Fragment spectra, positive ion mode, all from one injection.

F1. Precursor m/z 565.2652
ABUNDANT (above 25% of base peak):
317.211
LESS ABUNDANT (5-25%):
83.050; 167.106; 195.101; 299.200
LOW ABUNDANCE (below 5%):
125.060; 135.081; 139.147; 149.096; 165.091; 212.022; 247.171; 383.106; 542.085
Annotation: Likely formula C29H40O11 ([M+H]+, ion C29H41O11+). Class: Prenol lipids. Estimated probability 0.88. RT = 329 s.
Assigned peaks: 83.050 C5H7O+; 125.060 C7H9O2+; 149.096 C10H13O+; 167.106 C10H15O2+; 195.101 C11H15O3+; 299.200 C20H27O2+; 317.211 C20H29O3+

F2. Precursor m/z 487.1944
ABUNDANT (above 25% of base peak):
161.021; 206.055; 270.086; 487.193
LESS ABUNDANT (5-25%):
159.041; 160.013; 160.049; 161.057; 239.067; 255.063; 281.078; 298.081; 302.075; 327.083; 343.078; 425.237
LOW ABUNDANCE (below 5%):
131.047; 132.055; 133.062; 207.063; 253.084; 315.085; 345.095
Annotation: Likely formula C24H32O9 ([M+Na]+, ion C24H32NaO9+). Estimated probability 0.80. RT = 438 s.
Assigned peaks: 131.047 C7H8NaO+; 133.062 C7H10NaO+; 159.041 C8H8NaO2+; 160.013 C7H5NaO3+•; 160.049 C8H9NaO2+•; 161.021 C7H6NaO3+; 161.057 C8H10NaO2+; 206.055 C9H11NaO4+•; 207.063 C9H12NaO4+; 239.067 C13H12NaO3+; 255.063 C13H12NaO4+; 270.086 C14H15NaO4+•; 281.078 C15H14NaO4+; 327.083 C16H16NaO6+; 343.078 C16H16NaO7+; 487.193 C24H32NaO9+ precursor

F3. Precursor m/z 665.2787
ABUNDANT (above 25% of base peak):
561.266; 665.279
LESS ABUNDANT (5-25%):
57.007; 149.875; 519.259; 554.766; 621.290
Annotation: Tentative composition C31H46NaO14+. Estimated probability 0.82. RT = 337 s.
Assigned peaks: 561.266 C28H42NaO10+; 621.290 C30H46NaO12+ loss of CO2; 665.279 C31H46NaO14+ precursor

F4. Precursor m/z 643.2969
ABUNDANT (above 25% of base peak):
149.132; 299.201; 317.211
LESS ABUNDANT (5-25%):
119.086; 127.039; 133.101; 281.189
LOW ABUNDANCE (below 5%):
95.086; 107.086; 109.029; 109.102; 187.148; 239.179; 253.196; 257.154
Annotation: Tentative composition C31H47O14+. Estimated probability 0.51. RT = 338 s.
Assigned peaks: 95.086 C7H11+; 109.029 C6H5O2+; 119.086 C9H11+; 127.039 C6H7O3+; 133.101 C10H13+; 149.132 C11H17+; 239.179 C18H23+; 253.196 C19H25+; 257.154 C17H21O2+; 281.189 C20H25O+; 299.201 C20H27O2+; 317.211 C20H29O3+

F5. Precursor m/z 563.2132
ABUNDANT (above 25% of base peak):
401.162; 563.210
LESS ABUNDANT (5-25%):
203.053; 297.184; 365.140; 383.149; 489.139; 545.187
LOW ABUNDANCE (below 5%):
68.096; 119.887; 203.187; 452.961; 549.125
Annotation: Tentative composition C28H35O12+. Estimated probability 0.61. RT = 322 s.
Assigned peaks: 297.184 C20H25O2+; 365.140 C22H21O5+; 383.149 C22H23O6+; 401.162 C22H25O7+; 489.139 C24H25O11+ loss of C4H10O; 563.210 C28H35O12+ precursor

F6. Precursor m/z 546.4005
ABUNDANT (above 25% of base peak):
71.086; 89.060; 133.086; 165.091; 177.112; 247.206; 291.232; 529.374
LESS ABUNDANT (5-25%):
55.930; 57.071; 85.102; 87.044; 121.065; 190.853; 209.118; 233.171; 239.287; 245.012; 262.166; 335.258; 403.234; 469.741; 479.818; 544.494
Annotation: [M+NH4]+ of C29H52O8; best candidate, uncertain: CCCCCCCCCc1ccc(OCCOCCOCCOCCOCCOCCOCCO)cc1. Estimated probability 0.54. RT = 440 s.
Candidates for C29H52O8 [M+NH4]+, with the chance of each: CCCCCCCCCc1ccc(OCCOCCOCCOCCOCCOCCOCCO)cc1 54%; CCCCCCC(C)(C)c1ccc(OCCOCCOCCOCCOCCOCCOCCO)cc1 9%; CCC(C)CCC(CC)c1ccc(OCCOCCOCCOCCOCCOCCOCCO)cc1 4%; not listed 33%
Assigned peaks: 57.071 C4H9+; 71.086 C5H11+; 85.102 C6H13+; 87.044 C4H7O2+; 121.065 C8H9O+; 165.091 C10H13O2+; 209.118 C12H17O3+; 247.206 C17H27O+; 262.166 C12H24NO5+; 291.232 C19H31O2+; 403.234 C20H35O8+; 529.374 C29H53O8+ loss of NH3

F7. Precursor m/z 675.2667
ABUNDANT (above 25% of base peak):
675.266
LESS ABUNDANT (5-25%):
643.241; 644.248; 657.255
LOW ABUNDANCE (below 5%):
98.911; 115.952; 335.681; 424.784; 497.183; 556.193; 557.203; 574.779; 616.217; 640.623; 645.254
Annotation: Precursor loses H2O to 657.255, CH4O to 643.241. Tentative formulas, best first: C34H43O14+, score 0.79; C35H39N4O10+, score 0.14. The first would be C34H42O14 as [M+H]+. If C34H43O14+: fragments: 657.255 C34H41O13+, 645.254 C33H41O13+, 643.241 C33H39O13+, 557.203 C29H33O11+, 497.183 C27H29O9+. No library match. RT = 401 s

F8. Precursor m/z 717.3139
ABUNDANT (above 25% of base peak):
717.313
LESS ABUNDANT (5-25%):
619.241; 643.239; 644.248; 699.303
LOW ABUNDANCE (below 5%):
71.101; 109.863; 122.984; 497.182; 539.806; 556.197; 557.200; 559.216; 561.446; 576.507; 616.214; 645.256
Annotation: Precursor loses H2O to 699.303. Tentative formulas, best first: C37H49O14+, score 0.67. The first would be C37H48O14 as [M+H]+. If C37H49O14+: fragment formulas: 699.303 C37H47O13+, 645.256 C33H41O13+, 643.239 C33H39O13+, 619.241 C31H39O13+, 559.216 C29H35O11+, 557.200 C29H33O11+, 497.182 C27H29O9+. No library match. RT = 435 s

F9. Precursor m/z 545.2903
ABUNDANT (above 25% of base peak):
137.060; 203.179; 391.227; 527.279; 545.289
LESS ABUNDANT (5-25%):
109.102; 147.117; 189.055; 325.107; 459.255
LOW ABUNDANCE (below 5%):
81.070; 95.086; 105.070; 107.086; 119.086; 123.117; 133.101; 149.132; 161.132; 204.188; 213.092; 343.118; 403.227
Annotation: Precursor loses H2O to 527.279. Tentative formulas, best first: C34H41O6+, score 0.85; C29H46NaO6S+, score 0.09. If C34H41O6+: assigned ions: 527.279 C34H39O5+, 459.255 C30H35O4+, 391.227 C26H31O3+, 343.118 C19H19O6+, 325.107 C19H17O5+, 203.179 C15H23+, 189.055 C11H9O3+, 149.132 C11H17+, 147.117 C11H15+, 137.060 C8H9O2+, 123.117 C9H15+, 119.086 C9H11+, 109.102 C8H13+, 105.070 C8H9+, 95.086 C7H11+, 81.070 C6H9+. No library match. RT = 437 s

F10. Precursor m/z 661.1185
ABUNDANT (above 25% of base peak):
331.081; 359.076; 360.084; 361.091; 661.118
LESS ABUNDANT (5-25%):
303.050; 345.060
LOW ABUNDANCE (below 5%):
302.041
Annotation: Tentative formulas, best first: C33H25O15+, score 0.73. The first would be C33H24O15 as [M+H]+. If C33H25O15+: main product ions: 361.091 C18H17O8+, 359.076 C18H15O8+, 345.060 C17H13O8+, 331.081 C17H15O7+, 303.050 C15H11O7+. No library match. RT = 442 s

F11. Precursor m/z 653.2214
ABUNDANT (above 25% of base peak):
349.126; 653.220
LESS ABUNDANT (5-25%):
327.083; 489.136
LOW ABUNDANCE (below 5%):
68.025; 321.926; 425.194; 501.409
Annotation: Tentative composition C29H42KO14+. This ion alone may not settle the call. Estimated probability 0.67. RT = 342 s.
Assigned peaks: 327.083 C13H20KO7+; 349.126 C13H26KO8+; 489.136 C19H30KO12+; 653.220 C29H42KO14+ precursor

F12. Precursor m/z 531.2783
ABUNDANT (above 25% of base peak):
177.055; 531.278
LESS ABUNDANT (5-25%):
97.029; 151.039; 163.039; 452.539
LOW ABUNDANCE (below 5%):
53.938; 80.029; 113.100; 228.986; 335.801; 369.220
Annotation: Tentative composition C26H43O11+. This scan alone may not settle the call. Estimated probability 0.65. RT = 323 s.
Assigned peaks: 97.029 C5H5O2+; 151.039 C8H7O3+; 163.039 C9H7O3+; 177.055 C10H9O3+; 531.278 C26H43O11+ precursor

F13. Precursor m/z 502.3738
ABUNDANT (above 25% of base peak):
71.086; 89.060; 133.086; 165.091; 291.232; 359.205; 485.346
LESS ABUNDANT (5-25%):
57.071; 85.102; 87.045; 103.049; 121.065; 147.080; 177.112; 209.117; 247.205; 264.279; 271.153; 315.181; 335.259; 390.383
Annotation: Tentatively CCCCCCCCCc1ccc(OCCOCCOCCOCCOCCOCCO)cc1 or a related isomer (C27H48O7, [M+NH4]+). Estimated probability 0.51. RT = 442 s.
Candidates for C27H48O7 [M+NH4]+, with the chance of each: CCCCCCC(C)(C)c1ccc(OCCOCCOCCOCCOCCOCCO)cc1 21%; CCCCCCCCCc1ccc(OCCOCCOCCOCCOCCOCCO)cc1 14%; not listed 65%
Assigned peaks: 57.071 C4H9+; 71.086 C5H11+; 85.102 C6H13+; 87.045 C4H7O2+; 121.065 C8H9O+; 147.080 C10H11O+; 165.091 C10H13O2+; 209.117 C12H17O3+; 247.205 C17H27O+; 271.153 C14H23O5+; 315.181 C16H27O6+; 359.205 C18H31O7+; 485.346 C27H49O7+ loss of NH3

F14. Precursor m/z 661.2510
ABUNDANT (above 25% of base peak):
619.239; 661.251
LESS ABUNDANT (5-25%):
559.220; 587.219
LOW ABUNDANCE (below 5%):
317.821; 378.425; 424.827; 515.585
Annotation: Likely formula C33H40O14 ([M+H]+, ion C33H41O14+). This scan alone may not settle the call. Estimated probability 0.70. RT = 383 s.
Assigned peaks: 559.220 C29H35O11+; 619.239 C31H39O13+ loss of C2H2O; 661.251 C33H41O14+ precursor

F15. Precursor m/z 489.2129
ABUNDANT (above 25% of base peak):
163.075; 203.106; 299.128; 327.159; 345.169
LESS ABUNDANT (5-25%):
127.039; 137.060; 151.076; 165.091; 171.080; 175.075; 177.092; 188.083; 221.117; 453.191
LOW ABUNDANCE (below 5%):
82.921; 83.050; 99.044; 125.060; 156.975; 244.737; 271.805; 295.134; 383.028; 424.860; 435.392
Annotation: Likely formula C26H32O9 ([M+H]+, ion C26H33O9+). Estimated probability 0.72. RT = 361 s.
Assigned peaks: 83.050 C5H7O+; 99.044 C5H7O2+; 125.060 C7H9O2+; 127.039 C6H7O3+; 137.060 C8H9O2+; 151.076 C9H11O2+; 163.075 C10H11O2+; 165.091 C10H13O2+; 171.080 C12H11O+; 175.075 C11H11O2+; 177.092 C11H13O2+; 203.106 C13H15O2+; 221.117 C13H17O3+; 299.128 C18H19O4+; 327.159 C20H23O4+; 345.169 C20H25O5+; 453.191 C26H29O7+ loss of 2 H2O

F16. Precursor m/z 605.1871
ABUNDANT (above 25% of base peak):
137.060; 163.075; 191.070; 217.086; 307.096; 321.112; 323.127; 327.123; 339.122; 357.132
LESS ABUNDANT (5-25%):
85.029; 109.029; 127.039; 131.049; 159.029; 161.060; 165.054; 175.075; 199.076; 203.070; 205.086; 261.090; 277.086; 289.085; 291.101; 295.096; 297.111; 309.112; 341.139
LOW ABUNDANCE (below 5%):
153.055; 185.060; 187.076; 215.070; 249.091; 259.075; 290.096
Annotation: Likely formula C29H32O14 ([M+H]+, ion C29H33O14+). Estimated probability 0.83. RT = 320 s.
Assigned peaks: 85.029 C4H5O2+; 109.029 C6H5O2+; 127.039 C6H7O3+; 131.049 C9H7O+; 137.060 C8H9O2+; 153.055 C8H9O3+; 159.029 C6H7O5+; 161.060 C10H9O2+; 163.075 C10H11O2+; 165.054 C9H9O3+; 175.075 C11H11O2+; 185.060 C12H9O2+; 187.076 C12H11O2+; 191.070 C11H11O3+; 199.076 C13H11O2+; 203.070 C12H11O3+; 205.086 C12H13O3+; 215.070 C13H11O3+; 217.086 C13H13O3+; 259.075 C18H11O2+; 261.090 C18H13O2+; 277.086 C18H13O3+; 289.085 C19H13O3+; 291.101 C19H15O3+; 295.096 C18H15O4+; 297.111 C18H17O4+; 307.096 C19H15O4+; 309.112 C19H17O4+; 321.112 C20H17O4+; 323.127 C20H19O4+; 327.123 C19H19O5+; 339.122 C20H19O5+; 341.139 C20H21O5+; 357.132 C20H21O6+

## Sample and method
Sample origin: Vitex agnus-castus
Instrument: Orbitrap Fusion
Sample: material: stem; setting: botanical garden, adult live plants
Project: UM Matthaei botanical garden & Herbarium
Keywords: Plant peptides
